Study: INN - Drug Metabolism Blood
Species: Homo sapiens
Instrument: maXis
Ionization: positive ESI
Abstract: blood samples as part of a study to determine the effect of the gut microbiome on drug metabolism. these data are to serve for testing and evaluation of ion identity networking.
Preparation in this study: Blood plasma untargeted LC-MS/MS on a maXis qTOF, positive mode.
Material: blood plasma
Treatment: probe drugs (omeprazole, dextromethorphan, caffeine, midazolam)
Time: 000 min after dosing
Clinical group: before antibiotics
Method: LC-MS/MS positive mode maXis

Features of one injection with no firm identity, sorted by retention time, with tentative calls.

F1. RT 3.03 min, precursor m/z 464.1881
159.1164[6] [C12H15+], 160.9524[8], 166.0251[5], 188.9211[4], 190.9566[8], 203.0725[9], 204.0742[12], 240.8875[5], 240.9102[5], 248.1232[4], 273.2175[6], 285.1722[5], 286.9451[6], 287.1383[5], 288.1584[100] [C17H22NO3+ (loss of C6H8O6)], 289.1620[30], 304.1964[7], 311.1095[5] [C15H19O7+ (loss of C8H11NO2)], 312.9385[5], 368.8621[5], 377.1190[5] [C19H21O8+ (loss of C4H9NO)], 464.1870[33] [C23H30NO9+ precursor]
-> Ion C23H30NO9+, likely [M+H]+ of C23H29NO9; structure open. A better scan would help confirm this. Estimated probability 0.88.
Ranked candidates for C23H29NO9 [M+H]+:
  COc1cc(C=CC=CC(=O)N2CCCCC2)ccc1OC1OC(C(=O)O)C(O)C(O)C1O (in silico), p=17%
  other, p=83%

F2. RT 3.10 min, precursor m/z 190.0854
130.0639[100] [C9H8N+ (loss of C2H4O2)], 130.1756[9], 172.0484[10], 172.0743[8] [C11H10NO+ (loss of H2O)], 190.0884[40] [C11H12NO2+ precursor]
-> Ion C11H12NO2+, likely [M+H]+ of C11H11NO2; structure open. Estimated probability 0.73.
Ranked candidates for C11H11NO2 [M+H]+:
  Indole-3-propionic acid, O=C(O)CCc1c[nH]c2ccccc12, p=15%
  other, p=85%

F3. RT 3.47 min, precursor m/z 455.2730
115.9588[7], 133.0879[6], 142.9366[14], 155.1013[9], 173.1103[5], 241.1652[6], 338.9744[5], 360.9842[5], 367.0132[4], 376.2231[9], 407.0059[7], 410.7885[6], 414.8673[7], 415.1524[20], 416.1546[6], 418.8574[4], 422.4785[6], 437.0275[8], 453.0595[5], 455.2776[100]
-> Ion formula probably C26H40NaO5+. This ion alone may not settle the call.

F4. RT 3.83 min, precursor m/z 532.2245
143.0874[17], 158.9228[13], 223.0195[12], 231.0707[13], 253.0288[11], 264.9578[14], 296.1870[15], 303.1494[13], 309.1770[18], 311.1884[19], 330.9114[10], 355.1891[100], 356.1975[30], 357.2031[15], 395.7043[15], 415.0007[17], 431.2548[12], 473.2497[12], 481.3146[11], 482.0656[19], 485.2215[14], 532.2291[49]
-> Ion formula probably C26H36NaO10+. The selected precursor is its M+1 isotope peak. Estimated probability 0.85.

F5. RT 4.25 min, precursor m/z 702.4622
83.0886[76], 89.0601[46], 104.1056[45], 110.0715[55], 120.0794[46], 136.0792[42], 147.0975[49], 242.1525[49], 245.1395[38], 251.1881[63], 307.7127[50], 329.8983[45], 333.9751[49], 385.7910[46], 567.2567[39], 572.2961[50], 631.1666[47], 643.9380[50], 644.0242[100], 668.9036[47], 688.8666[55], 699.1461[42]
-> Small ions: 104.1056 C5H14NO+, 89.0601 C4H9O2+. Commonly read as 104.1056 (choline), 89.0601 (polyethylene glycol unit), though other structures fit. Formula: undetermined. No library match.

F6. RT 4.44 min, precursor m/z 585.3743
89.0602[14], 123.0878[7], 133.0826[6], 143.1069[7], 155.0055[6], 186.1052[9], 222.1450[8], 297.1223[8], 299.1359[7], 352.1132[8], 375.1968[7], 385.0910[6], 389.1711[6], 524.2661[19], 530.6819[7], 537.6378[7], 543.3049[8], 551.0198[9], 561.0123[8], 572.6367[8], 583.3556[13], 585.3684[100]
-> Small ions: 89.0602 C4H9O2+. Commonly read as 89.0602 (polyethylene glycol unit), though other structures fit. Formula: undetermined. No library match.

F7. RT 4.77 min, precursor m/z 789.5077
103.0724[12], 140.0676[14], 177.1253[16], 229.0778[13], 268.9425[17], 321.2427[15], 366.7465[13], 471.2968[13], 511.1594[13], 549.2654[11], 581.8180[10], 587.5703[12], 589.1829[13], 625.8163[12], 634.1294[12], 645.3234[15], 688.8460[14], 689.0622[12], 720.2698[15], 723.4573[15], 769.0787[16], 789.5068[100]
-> Ion formula probably C43H75NaO9P+. This ion alone may not settle the call.

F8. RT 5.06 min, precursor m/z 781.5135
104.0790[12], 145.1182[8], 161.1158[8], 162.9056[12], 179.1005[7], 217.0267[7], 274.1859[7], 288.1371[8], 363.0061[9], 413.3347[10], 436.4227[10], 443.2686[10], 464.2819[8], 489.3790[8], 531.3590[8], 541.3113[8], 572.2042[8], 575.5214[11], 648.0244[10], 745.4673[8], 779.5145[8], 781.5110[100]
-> Ion formula probably C42H79KO8P+. This ion alone may not settle the call.

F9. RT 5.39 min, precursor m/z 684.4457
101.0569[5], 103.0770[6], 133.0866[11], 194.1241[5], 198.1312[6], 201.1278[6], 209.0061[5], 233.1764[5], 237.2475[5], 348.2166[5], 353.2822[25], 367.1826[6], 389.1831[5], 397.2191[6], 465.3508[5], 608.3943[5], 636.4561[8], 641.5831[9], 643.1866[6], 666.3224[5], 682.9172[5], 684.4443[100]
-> Small ions: 103.0770 C5H11O2+. Formula: undetermined. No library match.

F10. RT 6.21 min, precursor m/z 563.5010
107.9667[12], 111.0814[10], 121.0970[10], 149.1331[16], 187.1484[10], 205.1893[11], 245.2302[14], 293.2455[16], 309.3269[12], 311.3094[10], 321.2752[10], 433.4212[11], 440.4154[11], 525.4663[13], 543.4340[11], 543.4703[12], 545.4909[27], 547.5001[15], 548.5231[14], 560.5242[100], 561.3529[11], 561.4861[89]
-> Ion formula probably C36H67O4+. A better scan would help confirm this.
